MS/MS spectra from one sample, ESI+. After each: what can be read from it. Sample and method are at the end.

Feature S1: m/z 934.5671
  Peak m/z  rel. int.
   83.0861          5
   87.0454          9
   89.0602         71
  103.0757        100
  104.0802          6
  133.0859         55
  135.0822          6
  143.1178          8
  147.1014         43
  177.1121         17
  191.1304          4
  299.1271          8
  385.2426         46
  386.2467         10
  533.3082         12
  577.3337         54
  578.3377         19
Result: By mass alone: 147.1014 C7H15O3+, 143.1178 C7H15N2O+, 103.0757 C5H11O2+, 89.0602 C4H9O2+, 83.0861 C6H11+. Often a marker: 89.0602 (polyethylene glycol unit); isomers are possible. Observed at 289 s.

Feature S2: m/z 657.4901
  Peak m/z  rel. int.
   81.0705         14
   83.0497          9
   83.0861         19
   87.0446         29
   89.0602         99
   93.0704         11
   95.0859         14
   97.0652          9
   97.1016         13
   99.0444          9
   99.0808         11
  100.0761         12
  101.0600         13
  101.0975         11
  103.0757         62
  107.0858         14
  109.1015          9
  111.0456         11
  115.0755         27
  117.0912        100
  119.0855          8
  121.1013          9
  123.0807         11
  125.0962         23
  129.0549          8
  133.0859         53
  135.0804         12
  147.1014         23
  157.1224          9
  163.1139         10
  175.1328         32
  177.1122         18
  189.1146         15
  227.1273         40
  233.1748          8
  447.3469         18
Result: By mass alone: 157.1224 C9H17O2+, 147.1014 C7H15O3+, 135.0804 C9H11O+, 129.0549 C6H9O3+, 125.0962 C8H13O+, 123.0807 C8H11O+, 121.1013 C9H13+, 119.0855 C9H11+, 117.0912 C6H13O2+, 115.0755 C6H11O2+, 109.1015 C8H13+, 107.0858 C8H11+, 103.0757 C5H11O2+, 101.0600 C5H9O2+, 100.0761 C5H10NO+, 99.0808 C6H11O+, 99.0444 C5H7O2+, 97.1016 C7H13+, 97.0652 C6H9O+, 95.0859 C7H11+, 93.0704 C7H9+, 89.0602 C4H9O2+, 87.0446 C4H7O2+, 83.0861 C6H11+, 83.0497 C5H7O+, 81.0705 C6H9+. Often a marker: 89.0602 (polyethylene glycol unit); isomers are possible. Observed at 290 s.

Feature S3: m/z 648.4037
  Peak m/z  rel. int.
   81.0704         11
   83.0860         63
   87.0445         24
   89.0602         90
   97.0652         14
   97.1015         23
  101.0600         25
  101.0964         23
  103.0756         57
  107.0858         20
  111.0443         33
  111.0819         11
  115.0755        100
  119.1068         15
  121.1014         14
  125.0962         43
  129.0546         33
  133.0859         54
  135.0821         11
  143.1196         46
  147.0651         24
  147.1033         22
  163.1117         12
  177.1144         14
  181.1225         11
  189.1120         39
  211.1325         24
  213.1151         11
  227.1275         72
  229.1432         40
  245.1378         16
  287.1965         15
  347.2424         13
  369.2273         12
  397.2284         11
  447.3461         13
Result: By mass alone: 163.1117 C11H15O+, 129.0546 C6H9O3+, 125.0962 C8H13O+, 121.1014 C9H13+, 119.1068 C6H15O2+, 115.0755 C6H11O2+, 111.0443 C6H7O2+, 107.0858 C8H11+, 103.0756 C5H11O2+, 101.0964 C6H13O+, 101.0600 C5H9O2+, 97.1015 C7H13+, 97.0652 C6H9O+, 89.0602 C4H9O2+, 87.0445 C4H7O2+, 83.0860 C6H11+, 81.0704 C6H9+. Often a marker: 89.0602 (polyethylene glycol unit); isomers are possible. Observed at 291 s.

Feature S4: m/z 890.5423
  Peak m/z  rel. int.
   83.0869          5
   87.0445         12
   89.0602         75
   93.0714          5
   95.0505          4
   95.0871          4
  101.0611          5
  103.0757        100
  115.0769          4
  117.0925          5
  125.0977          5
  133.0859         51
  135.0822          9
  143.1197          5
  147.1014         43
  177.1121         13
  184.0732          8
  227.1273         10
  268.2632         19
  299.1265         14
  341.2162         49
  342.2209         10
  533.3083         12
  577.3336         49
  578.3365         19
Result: By mass alone: 147.1014 C7H15O3+, 103.0757 C5H11O2+, 89.0602 C4H9O2+, 87.0445 C4H7O2+. Often a marker: 89.0602 (polyethylene glycol unit); isomers are possible. Observed at 291 s.

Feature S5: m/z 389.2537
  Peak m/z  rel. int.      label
   81.0704          7    C6H9+
   83.0860         27   C6H11+
   93.0703         12    C7H9+
   95.0859          5   C7H11+
  101.0601         11  C5H9O2+
  101.0964          4  C6H13O+
  107.0859          4   C8H11+
  109.1016          4   C8H13+
  111.0443         18  C6H7O2+
  111.0808          4  C7H11O+
  115.0757         15 C6H11O2+
  125.0962          4  C8H13O+
  129.0547         13  C6H9O3+
  147.0652         10 C6H11O4+
  149.0233        100  C8H5O3+
  167.0339         13  C8H7O4+
  211.1357          6
  229.1469          6
  389.2483          4
Result: Ion formula probably C20H37O7+. Another ion of the same compound would help confirm this. Estimated probability 0.61. Observed at 292 s.

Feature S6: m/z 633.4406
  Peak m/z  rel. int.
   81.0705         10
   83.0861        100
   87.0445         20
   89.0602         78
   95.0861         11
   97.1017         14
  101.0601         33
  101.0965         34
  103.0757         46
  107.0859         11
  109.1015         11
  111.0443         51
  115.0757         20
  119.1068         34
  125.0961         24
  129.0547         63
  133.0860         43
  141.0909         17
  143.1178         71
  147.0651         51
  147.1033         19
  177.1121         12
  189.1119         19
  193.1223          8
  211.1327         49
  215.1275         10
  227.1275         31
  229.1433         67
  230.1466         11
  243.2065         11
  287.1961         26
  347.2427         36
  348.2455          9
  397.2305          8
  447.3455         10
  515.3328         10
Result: By mass alone: 143.1178 C7H15N2O+, 141.0909 C8H13O2+, 129.0547 C6H9O3+, 125.0961 C8H13O+, 119.1068 C6H15O2+, 115.0757 C6H11O2+, 111.0443 C6H7O2+, 109.1015 C8H13+, 107.0859 C8H11+, 103.0757 C5H11O2+, 101.0965 C6H13O+, 101.0601 C5H9O2+, 97.1017 C7H13+, 95.0861 C7H11+, 89.0602 C4H9O2+, 87.0445 C4H7O2+, 83.0861 C6H11+, 81.0705 C6H9+. Often a marker: 89.0602 (polyethylene glycol unit); isomers are possible. Observed at 295 s.

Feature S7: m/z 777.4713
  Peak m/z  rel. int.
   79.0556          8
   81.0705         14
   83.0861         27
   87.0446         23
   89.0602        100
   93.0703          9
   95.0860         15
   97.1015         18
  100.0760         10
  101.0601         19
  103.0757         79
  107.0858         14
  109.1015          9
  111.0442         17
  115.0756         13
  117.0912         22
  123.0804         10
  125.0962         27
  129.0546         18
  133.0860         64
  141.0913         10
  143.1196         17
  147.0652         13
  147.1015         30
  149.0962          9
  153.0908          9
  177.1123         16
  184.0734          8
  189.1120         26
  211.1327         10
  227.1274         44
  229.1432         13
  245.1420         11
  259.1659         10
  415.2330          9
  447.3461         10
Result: By mass alone: 149.0962 C10H13O+, 147.1015 C7H15O3+, 147.0652 C6H11O4+, 141.0913 C8H13O2+, 129.0546 C6H9O3+, 125.0962 C8H13O+, 123.0804 C8H11O+, 117.0912 C6H13O2+, 115.0756 C6H11O2+, 111.0442 C6H7O2+, 109.1015 C8H13+, 107.0858 C8H11+, 103.0757 C5H11O2+, 101.0601 C5H9O2+, 100.0760 C5H10NO+, 97.1015 C7H13+, 95.0860 C7H11+, 93.0703 C7H9+, 89.0602 C4H9O2+, 87.0446 C4H7O2+, 83.0861 C6H11+, 81.0705 C6H9+. Often a marker: 89.0602 (polyethylene glycol unit); isomers are possible. Observed at 297 s.

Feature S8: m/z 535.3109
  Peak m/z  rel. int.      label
   83.0861         43   C6H11+
   89.0602          5  C4H9O2+
   97.0652         10   C6H9O+
  101.0965         18  C6H13O+
  115.0756        100 C6H11O2+
  116.0789          7
  259.1536          5 C13H23O5+
Result: Ion formula probably C26H47O11+. Estimated probability 0.65. Observed at 300 s.

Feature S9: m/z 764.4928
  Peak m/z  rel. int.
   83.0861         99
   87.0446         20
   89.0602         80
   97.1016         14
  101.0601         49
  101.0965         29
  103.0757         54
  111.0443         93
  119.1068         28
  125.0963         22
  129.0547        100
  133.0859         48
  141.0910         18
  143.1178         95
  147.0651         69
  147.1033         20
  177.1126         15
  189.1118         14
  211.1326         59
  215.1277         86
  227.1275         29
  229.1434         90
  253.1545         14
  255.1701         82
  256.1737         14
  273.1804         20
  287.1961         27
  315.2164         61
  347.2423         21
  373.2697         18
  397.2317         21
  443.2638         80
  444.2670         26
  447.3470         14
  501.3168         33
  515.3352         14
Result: By mass alone: 143.1178 C7H15N2O+, 141.0910 C8H13O2+, 129.0547 C6H9O3+, 125.0963 C8H13O+, 119.1068 C6H15O2+, 111.0443 C6H7O2+, 103.0757 C5H11O2+, 101.0965 C6H13O+, 101.0601 C5H9O2+, 97.1016 C7H13+, 89.0602 C4H9O2+, 87.0446 C4H7O2+, 83.0861 C6H11+. Often a marker: 89.0602 (polyethylene glycol unit); isomers are possible. Observed at 302 s.

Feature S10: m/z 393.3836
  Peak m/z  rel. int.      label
   81.0704          4    C6H9+
  123.1169         30   C9H15+
  124.1202          3
  254.2475          8 C16H32NO+
  320.2944         75 C21H38NO+ (C4H11N lost)
  321.2976         21
  376.3571          7 C25H46NO+ (NH3 lost)
  393.3836        100 precursor
Result: Tentatively CCCCCC=CCC=CCCCCCCCC(=O)NCCC[N+](C)(C)CC or a related isomer (C25H49N2O, [M]+). Likely class: Fatty Acyls. Estimated probability 0.51. Observed at 315 s.
Candidates, with the chance of each: 0.51 CCCCCC=CCC=CCCCCCCCC(=O)NCCC[N+](C)(C)CC as [M]+ | 0.03 N-[3-(diethylamino)propyl]octadeca-9,12-dienamide, CCCCCC=CCC=CCCCCCCCC(=O)NCCCN(CC)CC as [M+H]+ | 0.46 other

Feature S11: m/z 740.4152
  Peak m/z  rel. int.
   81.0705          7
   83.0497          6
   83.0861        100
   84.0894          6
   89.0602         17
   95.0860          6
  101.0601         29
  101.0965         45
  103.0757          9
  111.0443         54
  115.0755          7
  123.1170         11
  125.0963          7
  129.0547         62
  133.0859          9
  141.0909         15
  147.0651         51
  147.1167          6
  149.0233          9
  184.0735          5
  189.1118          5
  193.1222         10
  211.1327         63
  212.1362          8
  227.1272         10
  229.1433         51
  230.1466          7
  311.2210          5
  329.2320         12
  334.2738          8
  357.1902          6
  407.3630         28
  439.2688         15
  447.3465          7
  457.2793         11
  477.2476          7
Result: Formula candidates: C45H58NO8+ (score 0.45, explains 92%). By mass alone: 149.0233 C8H5O3+, 147.1167 C11H15+, 141.0909 C8H13O2+, 129.0547 C6H9O3+, 125.0963 C8H13O+, 123.1170 C9H15+, 115.0755 C6H11O2+, 111.0443 C6H7O2+, 103.0757 C5H11O2+, 101.0965 C6H13O+, 101.0601 C5H9O2+, 95.0860 C7H11+, 89.0602 C4H9O2+, 83.0861 C6H11+, 83.0497 C5H7O+, 81.0705 C6H9+. Often a marker: 89.0602 (polyethylene glycol unit); isomers are possible. Observed at 316 s.

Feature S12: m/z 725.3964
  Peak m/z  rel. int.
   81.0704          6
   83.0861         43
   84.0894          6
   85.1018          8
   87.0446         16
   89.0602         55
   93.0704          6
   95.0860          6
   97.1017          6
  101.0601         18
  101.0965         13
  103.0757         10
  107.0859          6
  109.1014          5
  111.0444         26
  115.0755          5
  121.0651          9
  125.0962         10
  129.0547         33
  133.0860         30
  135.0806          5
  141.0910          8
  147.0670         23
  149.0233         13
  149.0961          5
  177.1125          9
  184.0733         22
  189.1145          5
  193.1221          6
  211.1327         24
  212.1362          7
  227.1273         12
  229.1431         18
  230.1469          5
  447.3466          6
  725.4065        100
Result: Formula candidates: C34H61O16+ (score 0.24, explains 90%). By mass alone: 149.0961 C10H13O+, 147.0670 C7H7N4+, 141.0910 C8H13O2+, 135.0806 C9H11O+, 129.0547 C6H9O3+, 125.0962 C8H13O+, 121.0651 C8H9O+, 115.0755 C6H11O2+, 111.0444 C6H7O2+, 109.1014 C8H13+, 107.0859 C8H11+, 103.0757 C5H11O2+, 101.0965 C6H13O+, 101.0601 C5H9O2+, 97.1017 C7H13+, 95.0860 C7H11+, 93.0704 C7H9+, 89.0602 C4H9O2+, 87.0446 C4H7O2+, 85.1018 C6H13+, 83.0861 C6H11+, 81.0704 C6H9+. Often a marker: 89.0602 (polyethylene glycol unit); isomers are possible. Observed at 316 s.

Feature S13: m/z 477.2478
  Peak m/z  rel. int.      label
   81.0704          4    C6H9+
   83.0497          9   C5H7O+
   83.0861        100   C6H11+
   84.0893          7
   89.0602         10  C4H9O2+
  101.0601         58  C5H9O2+
  101.0964         11  C6H13O+
  111.0443         90  C6H7O2+
  112.0477          7
  127.0756          4 C7H11O2+
  129.0547         96  C6H9O3+
  130.0580          7
  133.0859          6
  141.0909         24 C8H13O2+
  147.0651         68 C6H11O4+
  147.1167          4  C11H15+
  148.0684          6
  149.0232         11  C8H5O3+
  193.1222         10 C12H17O2+
  211.1327         77 C12H19O3+
  212.1361         13
  229.1433         43 C12H21O4+
  230.1467          7
  311.2219          4 C18H31O4+
  329.2317          7
  447.3463          5
Result: Ion formula probably C26H37O8+. Estimated probability 0.59. Observed at 324 s.

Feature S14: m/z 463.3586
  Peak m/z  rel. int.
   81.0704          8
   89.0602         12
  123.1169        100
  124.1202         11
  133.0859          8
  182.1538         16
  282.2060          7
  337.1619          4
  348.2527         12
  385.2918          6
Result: By mass alone: 123.1169 C9H15+, 89.0602 C4H9O2+, 81.0704 C6H9+. Observed at 326 s.

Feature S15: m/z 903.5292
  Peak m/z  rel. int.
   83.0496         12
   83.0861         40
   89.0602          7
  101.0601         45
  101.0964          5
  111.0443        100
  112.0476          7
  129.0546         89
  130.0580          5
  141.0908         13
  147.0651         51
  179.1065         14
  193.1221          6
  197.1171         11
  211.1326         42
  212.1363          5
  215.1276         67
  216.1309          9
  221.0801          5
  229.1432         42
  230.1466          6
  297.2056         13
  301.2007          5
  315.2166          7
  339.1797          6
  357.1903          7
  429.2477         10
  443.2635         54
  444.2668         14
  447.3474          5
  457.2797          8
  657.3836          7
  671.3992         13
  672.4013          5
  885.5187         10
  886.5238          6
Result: By mass alone: 141.0908 C8H13O2+, 129.0546 C6H9O3+, 111.0443 C6H7O2+, 101.0964 C6H13O+, 101.0601 C5H9O2+, 89.0602 C4H9O2+, 83.0861 C6H11+, 83.0496 C5H7O+. Observed at 327 s.

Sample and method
Listed for the study as a whole: Homo sapiens, environmental samples
Instrument: Orbitrap (Q-Exactive)
Preparation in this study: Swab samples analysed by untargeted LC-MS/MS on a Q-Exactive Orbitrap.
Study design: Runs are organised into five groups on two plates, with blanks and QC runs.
Material: swab
